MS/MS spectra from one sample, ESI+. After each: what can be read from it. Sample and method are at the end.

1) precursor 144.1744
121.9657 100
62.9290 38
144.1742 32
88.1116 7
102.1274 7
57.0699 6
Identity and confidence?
Best ion formula, uncertain: C9H22N+. Much of the strong signal is not assigned to this ion. It comes off at 8.6 min.

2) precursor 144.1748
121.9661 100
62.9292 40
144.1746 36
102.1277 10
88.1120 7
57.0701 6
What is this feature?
Best ion formula, uncertain: C9H22N+. Much of the strong signal is not assigned to this ion. It comes off at 8.7 min.

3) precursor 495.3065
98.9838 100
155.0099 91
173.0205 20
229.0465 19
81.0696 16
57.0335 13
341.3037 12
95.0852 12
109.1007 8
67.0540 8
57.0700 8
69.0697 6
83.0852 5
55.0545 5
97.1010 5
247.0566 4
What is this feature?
Ion C24H48O8P+, likely [M+H]+ of C24H47O8P; structure open. Likely class: Glycerophospholipids. It comes off at 8.6 min.
Annotated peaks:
- 229.0465 C6H14O7P+
- 173.0205 C3H10O6P+
- 155.0099 C3H8O5P+
- 109.1007 C8H13+
- 98.9838 H4O4P+
- 97.1010 C7H13+
- 95.0852 C7H11+
- 83.0852 C6H11+
- 81.0696 C6H9+
- 69.0697 C5H9+
- 67.0540 C5H7+
- 57.0700 C4H9+
- 57.0335 C3H5O+
- 55.0545 C4H7+

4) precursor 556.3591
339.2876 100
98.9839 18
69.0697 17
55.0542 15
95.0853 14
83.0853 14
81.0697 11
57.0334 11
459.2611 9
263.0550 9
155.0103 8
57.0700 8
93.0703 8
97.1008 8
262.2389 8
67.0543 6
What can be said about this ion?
Best ion formula, uncertain: C26H55NO9P+. It comes off at 8.6 min.
Annotated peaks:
- 262.2389 C14H32NO3+
- 155.0103 C3H8O5P+
- 98.9839 H4O4P+
- 97.1008 C7H13+
- 95.0853 C7H11+
- 93.0703 C7H9+
- 83.0853 C6H11+
- 81.0697 C6H9+
- 69.0697 C5H9+
- 67.0543 C5H7+
- 57.0700 C4H9+
- 57.0334 C3H5O+
- 55.0542 C4H7+

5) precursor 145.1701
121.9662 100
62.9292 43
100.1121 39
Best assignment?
Ion C8H21N2+, likely [M+H]+ of C8H20N2; structure open. Much of the strong signal is not assigned to this ion. It comes off at 8.7 min.

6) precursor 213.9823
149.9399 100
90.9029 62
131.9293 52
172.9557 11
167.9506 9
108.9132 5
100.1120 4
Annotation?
Likely inorganic or metal-containing ion. It comes off at 8.6 min.

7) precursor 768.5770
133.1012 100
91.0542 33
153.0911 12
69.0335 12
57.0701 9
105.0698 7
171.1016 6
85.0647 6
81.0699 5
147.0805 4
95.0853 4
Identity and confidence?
Ion C47H78NO7+, likely [M+NH4]+ of C47H74O7; structure open. It comes off at 8.8 min.
Structure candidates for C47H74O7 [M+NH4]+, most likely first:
- 0.08 CCCCCCCCCCCCCCCCCC(=O)OCC(O)C1OC(c2ccc(CCC)cc2)OC2C(CCC)OC(c3ccc(CCC)cc3)OC12 (in silico)
- 0.05 CCCCCCCCCCCCCCCCCC(=O)OC(CO)C1OC(c2ccc(CCC)cc2)OC2C(CCC)OC(c3ccc(CCC)cc3)OC12 (in silico)
- 0.87 none of these
Annotated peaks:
- 171.1016 C9H15O3+
- 153.0911 C9H13O2+
- 147.0805 C10H11O+
- 133.1012 C10H13+
- 105.0698 C8H9+
- 95.0853 C7H11+
- 91.0542 C7H7+
- 85.0647 C5H9O+
- 81.0699 C6H9+
- 69.0335 C4H5O+
- 57.0701 C4H9+

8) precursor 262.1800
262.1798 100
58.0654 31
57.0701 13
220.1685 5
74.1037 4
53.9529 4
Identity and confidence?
Composition C16H24NO2+; not identified further. It comes off at 8.8 min.
Structure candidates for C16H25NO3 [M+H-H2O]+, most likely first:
- 0.29 Axomadol, COc1cccc(C2(O)CC(O)CCC2CN(C)C)c1
- 0.71 none of these
Annotated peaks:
- 262.1798 precursor
- 58.0654 C3H8N+
- 57.0701 C4H9+

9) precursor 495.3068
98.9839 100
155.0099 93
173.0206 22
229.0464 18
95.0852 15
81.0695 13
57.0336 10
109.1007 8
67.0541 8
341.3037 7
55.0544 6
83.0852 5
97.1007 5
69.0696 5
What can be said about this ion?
Ion C24H48O8P+, likely [M+H]+ of C24H47O8P; structure open. Likely class: Glycerophospholipids. It comes off at 8.7 min.
Annotated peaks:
- 229.0464 C6H14O7P+
- 173.0206 C3H10O6P+
- 155.0099 C3H8O5P+
- 109.1007 C8H13+
- 98.9839 H4O4P+
- 97.1007 C7H13+
- 95.0852 C7H11+
- 83.0852 C6H11+
- 81.0695 C6H9+
- 69.0696 C5H9+
- 67.0541 C5H7+
- 57.0336 C3H5O+
- 55.0544 C4H7+

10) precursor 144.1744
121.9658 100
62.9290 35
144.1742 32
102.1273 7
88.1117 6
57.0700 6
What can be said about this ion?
Best ion formula, uncertain: C9H22N+. Much of the strong signal is not assigned to this ion. It comes off at 8.7 min.

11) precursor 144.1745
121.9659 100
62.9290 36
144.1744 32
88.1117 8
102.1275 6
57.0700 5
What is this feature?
Best ion formula, uncertain: C9H22N+. Much of the strong signal is not assigned to this ion. It comes off at 8.6 min.

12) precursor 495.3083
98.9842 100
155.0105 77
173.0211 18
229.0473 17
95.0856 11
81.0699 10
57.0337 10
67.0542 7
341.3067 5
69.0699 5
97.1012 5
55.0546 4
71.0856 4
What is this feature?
Ion C24H48O8P+, likely [M+H]+ of C24H47O8P; structure open. Likely class: Glycerophospholipids. It comes off at 8.8 min.
Annotated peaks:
- 341.3067 C21H41O3+
- 229.0473 C6H14O7P+
- 173.0211 C3H10O6P+
- 155.0105 C3H8O5P+
- 98.9842 H4O4P+
- 97.1012 C7H13+
- 95.0856 C7H11+
- 81.0699 C6H9+
- 71.0856 C5H11+
- 69.0699 C5H9+
- 67.0542 C5H7+
- 57.0337 C3H5O+
- 55.0546 C4H7+

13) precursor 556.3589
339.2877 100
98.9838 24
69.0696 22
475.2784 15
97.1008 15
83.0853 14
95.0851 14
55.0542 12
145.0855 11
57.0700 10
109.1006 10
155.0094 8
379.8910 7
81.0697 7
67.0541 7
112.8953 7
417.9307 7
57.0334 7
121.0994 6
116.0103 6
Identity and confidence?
Best ion formula, uncertain: C26H55NO9P+. This scan alone may not settle the call. It comes off at 8.6 min.

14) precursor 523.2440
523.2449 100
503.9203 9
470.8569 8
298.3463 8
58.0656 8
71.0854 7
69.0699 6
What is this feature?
Best ion formula, uncertain: C22H45KO9P+. This ion alone may not settle the call. It comes off at 8.6 min.

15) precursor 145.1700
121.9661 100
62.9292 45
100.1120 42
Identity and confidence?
Ion C8H21N2+, likely [M+H]+ of C8H20N2; structure open. Much of the strong signal is not assigned to this ion. It comes off at 8.8 min.

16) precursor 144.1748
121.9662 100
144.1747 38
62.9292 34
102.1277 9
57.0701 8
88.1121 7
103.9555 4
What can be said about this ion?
Best ion formula, uncertain: C9H22N+. Much of the strong signal is not assigned to this ion. It comes off at 8.8 min.

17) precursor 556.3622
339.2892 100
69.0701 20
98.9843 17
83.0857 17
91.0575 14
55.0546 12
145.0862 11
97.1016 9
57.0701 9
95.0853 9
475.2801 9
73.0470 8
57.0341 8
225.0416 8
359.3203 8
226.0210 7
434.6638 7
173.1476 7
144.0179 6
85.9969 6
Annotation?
Probably LPG 20:1, C26H51O9P, as [M+NH4]+. It comes off at 8.8 min.
Annotated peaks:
- 339.2892 C21H39O3+
- 145.0862 C7H13O3+
- 98.9843 H4O4P+
- 97.1016 C7H13+
- 95.0853 C7H11+
- 83.0857 C6H11+
- 69.0701 C5H9+
- 57.0701 C4H9+
- 57.0341 C3H5O+
- 55.0546 C4H7+

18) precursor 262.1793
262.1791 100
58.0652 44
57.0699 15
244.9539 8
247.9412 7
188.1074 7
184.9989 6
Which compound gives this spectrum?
Composition C16H24NO2+; not identified further. This scan alone may not settle the call. It comes off at 8.6 min.
Annotated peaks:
- 262.1791 precursor
- 188.1074 C12H14NO+ (loss of C4H10O)
- 58.0652 C3H8N+
- 57.0699 C4H9+

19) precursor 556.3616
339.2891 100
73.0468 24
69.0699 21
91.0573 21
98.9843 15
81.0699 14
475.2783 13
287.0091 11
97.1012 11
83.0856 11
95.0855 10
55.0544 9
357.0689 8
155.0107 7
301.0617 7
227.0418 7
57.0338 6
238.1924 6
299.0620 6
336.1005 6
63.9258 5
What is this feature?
Probably LPG 20:1, C26H51O9P, as [M+NH4]+. It comes off at 8.7 min.
Annotated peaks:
- 339.2891 C21H39O3+
- 155.0107 C3H8O5P+
- 98.9843 H4O4P+
- 97.1012 C7H13+
- 95.0855 C7H11+
- 83.0856 C6H11+
- 81.0699 C6H9+
- 69.0699 C5H9+
- 57.0338 C3H5O+
- 55.0544 C4H7+

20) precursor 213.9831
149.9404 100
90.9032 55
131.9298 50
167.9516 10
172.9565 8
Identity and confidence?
Likely inorganic or metal-containing ion. It comes off at 8.7 min.

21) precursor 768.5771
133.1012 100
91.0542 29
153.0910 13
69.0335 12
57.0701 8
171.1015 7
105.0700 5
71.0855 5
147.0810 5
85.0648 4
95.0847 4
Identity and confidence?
Ion C47H78NO7+, likely [M+NH4]+ of C47H74O7; structure open. This scan alone may not settle the call. It comes off at 8.8 min.
Structure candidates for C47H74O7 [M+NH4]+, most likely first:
- 0.06 CCCCCCCCCCCCCCCCCC(=O)OCC(O)C1OC(c2ccc(CCC)cc2)OC2C(CCC)OC(c3ccc(CCC)cc3)OC12 (in silico)
- 0.04 CCCCCCCCCCCCCCCCCC(=O)OC(CO)C1OC(c2ccc(CCC)cc2)OC2C(CCC)OC(c3ccc(CCC)cc3)OC12 (in silico)
- 0.90 none of these
Annotated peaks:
- 171.1015 C9H15O3+
- 153.0910 C9H13O2+
- 147.0810 C10H11O+
- 133.1012 C10H13+
- 105.0700 C8H9+
- 95.0847 C7H11+
- 91.0542 C7H7+
- 85.0648 C5H9O+
- 71.0855 C5H11+
- 69.0335 C4H5O+
- 57.0701 C4H9+

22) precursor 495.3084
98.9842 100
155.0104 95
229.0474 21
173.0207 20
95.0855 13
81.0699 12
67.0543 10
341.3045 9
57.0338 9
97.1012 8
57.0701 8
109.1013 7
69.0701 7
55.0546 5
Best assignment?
Ion C24H48O8P+, likely [M+H]+ of C24H47O8P; structure open. Likely class: Glycerophospholipids. It comes off at 8.7 min.
Annotated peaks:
- 341.3045 C21H41O3+
- 229.0474 C6H14O7P+
- 173.0207 C3H10O6P+
- 155.0104 C3H8O5P+
- 109.1013 C8H13+
- 98.9842 H4O4P+
- 97.1012 C7H13+
- 95.0855 C7H11+
- 81.0699 C6H9+
- 69.0701 C5H9+
- 67.0543 C5H7+
- 57.0701 C4H9+
- 57.0338 C3H5O+
- 55.0546 C4H7+

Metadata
Species: Mus musculus
Mass spectrometer: Q Exactive
Sample: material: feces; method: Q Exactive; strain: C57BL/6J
Title: Hyperglycemic Gut Antibiotic Resilience
Accession: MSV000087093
